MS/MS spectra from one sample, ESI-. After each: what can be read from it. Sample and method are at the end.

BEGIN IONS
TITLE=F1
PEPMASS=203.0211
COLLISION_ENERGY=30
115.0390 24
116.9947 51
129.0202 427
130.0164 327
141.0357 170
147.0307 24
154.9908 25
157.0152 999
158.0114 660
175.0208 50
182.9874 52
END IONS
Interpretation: Mass differences fit CH2O2 to 157.0152, C2H2O3 to 129.0202. Eluted at 2.3 min.

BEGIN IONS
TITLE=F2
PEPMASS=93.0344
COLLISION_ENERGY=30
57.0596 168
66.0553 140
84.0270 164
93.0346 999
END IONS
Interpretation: Tentative composition C6H5O-. The spectrum may be mixed. Eluted at 1.5 min.

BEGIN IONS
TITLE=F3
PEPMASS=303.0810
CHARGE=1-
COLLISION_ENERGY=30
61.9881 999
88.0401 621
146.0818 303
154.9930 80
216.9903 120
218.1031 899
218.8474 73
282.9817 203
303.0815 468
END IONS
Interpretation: Ranked ion formulas (unconfirmed): C15H15N2O3S- (score 0.64, explains 77%). Assuming C15H15N2O3S-: fragments: 154.9930 C5H3N2O2S-, 88.0401 C3H6NO2-. Eluted at 2.1 min.

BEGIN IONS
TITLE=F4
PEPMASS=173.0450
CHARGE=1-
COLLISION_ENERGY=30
61.9881 999
83.0504 230 C5H7O- (C2H2O4 lost)
85.0297 315 C4H5O2- (C3H4O3 lost)
87.0087 979 C3H3O3- (C4H6O2 lost)
104.9955 290
111.0445 617 C6H7O2- (CH2O3 lost)
128.8772 340
129.0549 412 C6H9O3- (CO2 lost)
132.9899 293
135.8986 141
152.9960 357
154.9467 366
155.0342 645 C7H7O4- (H2O lost)
173.0450 719 precursor
END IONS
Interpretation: Ion formula C7H9O5-; adduct and structure open. Eluted at 3.6 min.

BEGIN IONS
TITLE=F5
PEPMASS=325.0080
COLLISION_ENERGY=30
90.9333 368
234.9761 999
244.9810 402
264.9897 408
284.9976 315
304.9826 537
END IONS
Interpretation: Reads as inorganic or metal-containing ion. Eluted at 2.5 min.

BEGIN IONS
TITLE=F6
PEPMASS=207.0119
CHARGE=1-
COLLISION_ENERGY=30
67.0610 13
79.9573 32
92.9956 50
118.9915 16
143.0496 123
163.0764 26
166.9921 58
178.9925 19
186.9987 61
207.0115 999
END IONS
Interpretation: Ion C10H7O3S-, likely [M-H]- of C10H8O3S; structure open. Eluted at 1.5 min.

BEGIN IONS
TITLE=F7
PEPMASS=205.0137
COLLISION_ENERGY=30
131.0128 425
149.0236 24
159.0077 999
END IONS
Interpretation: Ranked ion formulas (unconfirmed): C4H6N4O4P- (score 0.39, explains 100%). Mass differences fit CH2O2 to 159.0077, C2H2O3 to 131.0128. Eluted at 2.2 min.

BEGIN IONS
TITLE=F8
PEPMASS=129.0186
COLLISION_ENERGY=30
78.4596 168
85.0295 999 C4H5O2- (CO2 lost)
END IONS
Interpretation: Ion C5H5O4-, likely [M-H]- of C5H6O4; structure open. This scan alone may not settle the call. The spectrum may be mixed. Eluted at 1.7 min.
Structure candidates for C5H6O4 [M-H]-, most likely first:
  Itaconic acid, C=C(CC(=O)O)C(=O)O 0.11
  none of these 0.89

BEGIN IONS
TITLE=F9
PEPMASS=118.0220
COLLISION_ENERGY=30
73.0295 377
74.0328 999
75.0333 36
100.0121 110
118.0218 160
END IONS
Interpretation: Tentative composition C4H5O4-. What was isolated is the M+1 isotope of that ion. Eluted at 2.0 min.

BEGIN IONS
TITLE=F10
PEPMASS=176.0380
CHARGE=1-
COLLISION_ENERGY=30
83.8677 87
92.9959 120
98.0612 999 C5H8NO- (CH2O2S lost)
123.0859 111
138.8869 95
END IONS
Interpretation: Tentative composition C6H10NO3S-. This scan alone may not settle the call. Eluted at 2.3 min.

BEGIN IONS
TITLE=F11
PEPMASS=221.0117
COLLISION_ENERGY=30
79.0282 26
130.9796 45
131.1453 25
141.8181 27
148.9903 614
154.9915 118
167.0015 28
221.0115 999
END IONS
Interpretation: Reads as metal adduct ion. Eluted at 2.6 min.

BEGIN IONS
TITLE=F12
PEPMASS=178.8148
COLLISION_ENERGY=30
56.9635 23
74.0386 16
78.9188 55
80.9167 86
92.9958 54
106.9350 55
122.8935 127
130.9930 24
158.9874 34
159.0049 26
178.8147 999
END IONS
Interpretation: Reads as inorganic or metal-containing ion. Eluted at 2.8 min.

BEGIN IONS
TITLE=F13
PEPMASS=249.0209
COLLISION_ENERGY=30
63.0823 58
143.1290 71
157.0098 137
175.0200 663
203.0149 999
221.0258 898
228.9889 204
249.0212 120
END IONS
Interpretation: Reads as calcium adduct ion (CaC8H14O4Cl-). Eluted at 2.3 min.

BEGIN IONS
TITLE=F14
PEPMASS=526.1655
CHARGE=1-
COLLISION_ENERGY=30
74.0069 593 C2H4NS-
117.9960 72 C3H4NO2S-
127.0869 179 C6H11N2O-
158.0604 272 C10H8NO-
192.0482 999 C10H10NOS-
194.1395 43
208.0434 81 C10H10NO2S-
236.0384 506 C11H10NO3S-
245.1292 102 C14H17N2O2-
255.1139 106
289.1179 99 C15H17N2O4-
466.3306 91
519.3312 52
526.1644 138 precursor
END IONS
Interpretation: Ion C26H28N3O7S-, likely [M-H]- of C26H29N3O7S; structure open. Eluted at 2.2 min.

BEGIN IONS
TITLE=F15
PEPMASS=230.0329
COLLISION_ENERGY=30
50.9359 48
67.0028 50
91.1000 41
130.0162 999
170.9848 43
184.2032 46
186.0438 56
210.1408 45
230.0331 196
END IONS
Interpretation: Ranked ion formulas (unconfirmed): C7H9N3O4P- (score 0.28, explains 66%). Eluted at 2.3 min.

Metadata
MS platform: Thermo Q Exactive HF hybrid Orbitrap
Study design: HEK293T cells transfected with GFP or SCCPDH-Myc were treated with DMSO or the CF corrector VX-445 to probe the off-target SCCPDH. Untargeted metabolomics tests whether SCCPDH overexpression alters amino acid metabolism and whether VX-445 gives opposite changes.
Run type: pooled QC
Run details: chromatography: HILIC; XBridge BEH Amide (100 x 2.1mm,2.5um); material: HEK cells
Dataset: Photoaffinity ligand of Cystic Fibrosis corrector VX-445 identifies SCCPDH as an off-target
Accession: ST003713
